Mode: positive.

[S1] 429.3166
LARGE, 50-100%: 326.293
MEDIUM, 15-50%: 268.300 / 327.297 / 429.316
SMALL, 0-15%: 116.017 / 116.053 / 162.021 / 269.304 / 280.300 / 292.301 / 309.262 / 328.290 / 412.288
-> Ion C23H45N2O3S+, likely [M+H]+ of C23H44N2O3S; structure open. Retention 8.6 min.
Fragment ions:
- 116.017: C4H6NOS+
- 116.053: C5H10NS+
- 268.300: C18H38N+
- 280.300: C19H38N+
- 292.301: C20H38N+
- 309.262: C20H37S+
- 412.288: C23H42NO3S+
- 429.316: C23H45N2O3S+ (precursor)
Possible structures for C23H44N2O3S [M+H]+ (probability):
- CCCCCCCCCCCCCCCCCC1NC(C(=O)NCC(=O)O)CS1 (in silico) 10%
- CCCCCCCCC=CCCCCCCCCNC(CS)C(=O)NCC(=O)O (in silico) 7%
- other 83%

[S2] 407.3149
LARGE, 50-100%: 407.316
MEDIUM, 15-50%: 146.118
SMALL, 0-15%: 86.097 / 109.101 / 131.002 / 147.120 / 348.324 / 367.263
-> Fragments with one fitting formula: 109.101 C8H13+, 86.097 C5H12N+. Possible markers: 86.097 (leucine or isoleucine immonium). Retention 8.7 min.

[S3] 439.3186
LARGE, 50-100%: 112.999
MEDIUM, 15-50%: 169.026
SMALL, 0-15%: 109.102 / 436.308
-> Ion C22H48O6P+, likely [M+H]+ of C22H47O6P; structure open. Retention 8.8 min.
Fragment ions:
- 109.102: C8H13+
- 112.999: CH6O4P+
- 169.026: C4H10O5P+
Possible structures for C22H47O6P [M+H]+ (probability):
- mLPA(O-18:0), CCCCCCCCCCCCCCCCCCOCC(O)COP(=O)(O)OC 43%
- CCCCCCCCCCCCCCCCOCC(COCC)OP(=O)(O)OC 18%
- other 39%

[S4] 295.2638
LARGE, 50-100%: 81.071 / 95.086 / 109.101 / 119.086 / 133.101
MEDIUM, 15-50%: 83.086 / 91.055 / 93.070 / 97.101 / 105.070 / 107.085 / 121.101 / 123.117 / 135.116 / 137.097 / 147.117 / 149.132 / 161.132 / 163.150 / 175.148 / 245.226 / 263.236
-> Likely the lipid FA 18:2 methyl ester (C19H34O2, [M+H]+). Retention 9.1 min.
Fragment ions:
- 81.071: C6H9+
- 83.086: C6H11+
- 91.055: C7H7+
- 93.070: C7H9+
- 95.086: C7H11+
- 97.101: C7H13+
- 105.070: C8H9+
- 107.085: C8H11+
- 109.101: C8H13+
- 119.086: C9H11+
- 121.101: C9H13+
- 123.117: C9H15+
- 133.101: C10H13+
- 135.116: C10H15+
- 137.097: C9H13O+
- 147.117: C11H15+
- 149.132: C11H17+
- 161.132: C12H17+
- 163.150: C12H19+
- 245.226: C18H29+
- 263.236: C18H31O+

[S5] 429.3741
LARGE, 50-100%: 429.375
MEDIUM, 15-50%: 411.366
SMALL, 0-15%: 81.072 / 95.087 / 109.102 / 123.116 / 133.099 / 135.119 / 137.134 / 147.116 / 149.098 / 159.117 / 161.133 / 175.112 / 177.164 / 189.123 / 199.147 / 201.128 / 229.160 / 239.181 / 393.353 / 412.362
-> Ion C29H49O2+, likely [M+H]+ of C29H48O2; structure open. Retention 9.4 min.
Fragment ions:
- 95.087: C7H11+
- 109.102: C8H13+
- 123.116: C9H15+
- 135.119: C10H15+
- 137.134: C10H17+
- 147.116: C11H15+
- 149.098: C10H13O+
- 159.117: C12H15+
- 161.133: C12H17+
- 175.112: C12H15O+
- 177.164: C13H21+
- 201.128: C14H17O+
- 229.160: C16H21O+
- 393.353: C29H45+
- 411.366: C29H47O+
- 429.375: C29H49O2+ (precursor)
Possible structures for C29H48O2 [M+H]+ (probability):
- CCC(CCC(C)C1CCC2C3C(=O)C=C4CC(O)CCC4(C)C3CCC12C)C(C)C 23%
- 6alpha-hydroxystigmast-4-en-3-one, CCC(CCC(C)C1CCC2C3CC(O)C4=CC(=O)CCC4(C)C3CCC12C)C(C)C 10%
- CCC(CCC(C)C1CCC2C3C(C=O)=C4CC(O)CCC4(C)C3CCC12C)C(C)C 5%
- other 62%

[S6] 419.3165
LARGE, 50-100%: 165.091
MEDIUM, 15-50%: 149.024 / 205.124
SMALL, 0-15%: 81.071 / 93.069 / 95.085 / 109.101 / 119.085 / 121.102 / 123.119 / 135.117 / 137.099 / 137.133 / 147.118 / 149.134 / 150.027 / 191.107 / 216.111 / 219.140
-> Tentatively 11'-Carboxy-alpha-chromanol, Cc1c(C)c2c(c(C)c1O)CCC(C)(CCCC(C)CCCC(C)CCC(=O)O)O2 or a related isomer (C26H42O4, [M+H]+). Retention 9.6 min.
Fragment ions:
- 81.071: C6H9+
- 93.069: C7H9+
- 95.085: C7H11+
- 109.101: C8H13+
- 119.085: C9H11+
- 121.102: C9H13+
- 123.119: C9H15+
- 135.117: C10H15+
- 137.133: C10H17+
- 147.118: C11H15+
- 149.024: C8H5O3+
- 149.134: C11H17+
- 165.091: C10H13O2+
- 191.107: C12H15O2+
- 205.124: C13H17O2+
- 219.140: C14H19O2+
Possible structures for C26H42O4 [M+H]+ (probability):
- 11'-Carboxy-alpha-chromanol, Cc1c(C)c2c(c(C)c1O)CCC(C)(CCCC(C)CCCC(C)CCC(=O)O)O2 50%
- CCCCCCOCCCCCCC(=O)C1(C)CCc2c(C)c(O)c(C)c(C)c2O1 3%
- other 47%

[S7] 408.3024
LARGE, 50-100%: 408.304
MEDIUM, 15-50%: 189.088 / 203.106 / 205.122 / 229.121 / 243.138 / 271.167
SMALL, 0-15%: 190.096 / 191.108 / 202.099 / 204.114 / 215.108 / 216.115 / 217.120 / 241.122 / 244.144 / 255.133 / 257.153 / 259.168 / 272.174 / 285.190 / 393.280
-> Formula candidates: C26H38N3O+ (83% of fragment height). Retention 9.7 min.

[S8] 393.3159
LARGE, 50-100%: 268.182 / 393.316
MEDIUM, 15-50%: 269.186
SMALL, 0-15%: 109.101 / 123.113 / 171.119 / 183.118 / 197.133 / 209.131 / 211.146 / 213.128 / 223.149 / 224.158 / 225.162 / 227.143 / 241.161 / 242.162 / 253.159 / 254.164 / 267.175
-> Best ion formula, uncertain: C28H41O+. The call may need more than this one scan. Retention 9.9 min.
Fragment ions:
- 109.101: C8H13+
- 171.119: C13H15+
- 183.118: C14H15+
- 197.133: C15H17+
- 213.128: C15H17O+
- 223.149: C17H19+
- 227.143: C16H19O+
- 241.161: C17H21O+
- 253.159: C18H21O+
- 267.175: C19H23O+
- 393.316: C28H41O+ (precursor)
Possible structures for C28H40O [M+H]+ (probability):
- Ergosta-4,6,8(14),22-tetraen-3-one, CC(C)C(C)C=CC(C)C1CCC2=C3C=CC4=CC(=O)CCC4(C)C3CCC21C 26%
- other 74%

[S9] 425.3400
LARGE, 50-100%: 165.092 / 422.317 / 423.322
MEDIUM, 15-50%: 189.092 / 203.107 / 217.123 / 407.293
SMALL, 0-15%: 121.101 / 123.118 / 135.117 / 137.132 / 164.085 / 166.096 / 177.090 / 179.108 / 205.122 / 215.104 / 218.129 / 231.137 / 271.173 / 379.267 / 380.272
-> Fragments with one fitting formula: 135.117 C10H15+, 123.118 C9H15+. Formula candidates: C24H45N2O4+ (85% of fragment height). Retention 10.1 min.

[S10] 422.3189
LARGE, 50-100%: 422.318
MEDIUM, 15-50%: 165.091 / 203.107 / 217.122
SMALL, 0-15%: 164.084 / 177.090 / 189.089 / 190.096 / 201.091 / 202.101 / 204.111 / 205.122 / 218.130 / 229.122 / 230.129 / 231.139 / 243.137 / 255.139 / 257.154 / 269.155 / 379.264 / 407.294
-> Formula candidates: C27H40N3O+ (88% of fragment height). Retention 10.1 min.

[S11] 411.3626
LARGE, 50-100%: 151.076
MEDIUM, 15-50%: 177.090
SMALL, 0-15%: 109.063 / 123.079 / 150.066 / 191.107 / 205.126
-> Best ion formula, uncertain: C29H47O+. Another ion of the same compound would help confirm this. Much of the strong signal is not assigned to this ion. Retention 10.4 min.

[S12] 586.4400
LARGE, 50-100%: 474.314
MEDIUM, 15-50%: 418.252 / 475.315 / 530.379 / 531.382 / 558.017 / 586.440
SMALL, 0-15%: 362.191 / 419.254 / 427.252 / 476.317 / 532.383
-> Ion C36H61NO3P+, likely [M+H]+ of C36H60NO3P; structure open. Likely class: Benzene and substituted derivatives. Retention 10.8 min.
Fragment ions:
- 362.191: C20H29NO3P+
- 418.252: C24H37NO3P+
- 474.314: C28H45NO3P+
- 530.379: C32H53NO3P+
- 586.440: C36H61NO3P+ (precursor)
Possible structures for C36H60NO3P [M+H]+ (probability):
- CCCCN(CCCC)P(=O)(Oc1ccc(C(C)(C)C)cc1C(C)(C)C)Oc1ccc(C(C)(C)C)cc1C(C)(C)C (in silico) 11%
- CC(C)(C)c1cc(C(C)(C)C)c(OP(N)(=O)Oc2c(C(C)(C)C)cc(C(C)(C)C)cc2C(C)(C)C)c(C(C)(C)C)c1 (in silico) 3%
- other 86%

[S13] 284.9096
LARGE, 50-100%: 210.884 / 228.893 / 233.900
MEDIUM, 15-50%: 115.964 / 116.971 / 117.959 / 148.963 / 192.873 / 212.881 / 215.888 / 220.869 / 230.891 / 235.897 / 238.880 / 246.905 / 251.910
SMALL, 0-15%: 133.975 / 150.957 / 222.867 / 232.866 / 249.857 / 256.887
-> Reads as inorganic or metal-containing ion. Retention 11.1 min.

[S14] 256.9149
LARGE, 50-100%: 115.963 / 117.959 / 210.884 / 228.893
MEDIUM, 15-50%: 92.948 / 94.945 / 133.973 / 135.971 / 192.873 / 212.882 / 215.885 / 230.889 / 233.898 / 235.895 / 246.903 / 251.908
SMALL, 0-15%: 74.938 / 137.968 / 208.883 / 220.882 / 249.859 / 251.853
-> Reads as inorganic or metal-containing ion. Retention 12.2 min.

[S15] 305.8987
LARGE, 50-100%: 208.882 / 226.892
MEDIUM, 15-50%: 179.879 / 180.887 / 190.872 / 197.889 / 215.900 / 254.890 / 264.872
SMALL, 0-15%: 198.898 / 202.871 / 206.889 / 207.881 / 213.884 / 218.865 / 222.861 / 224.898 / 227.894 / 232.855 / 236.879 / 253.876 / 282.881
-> Reads as inorganic or metal-containing ion. Retention 12.3 min.

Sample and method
Source: Mus musculus
Acquired on: impact
Study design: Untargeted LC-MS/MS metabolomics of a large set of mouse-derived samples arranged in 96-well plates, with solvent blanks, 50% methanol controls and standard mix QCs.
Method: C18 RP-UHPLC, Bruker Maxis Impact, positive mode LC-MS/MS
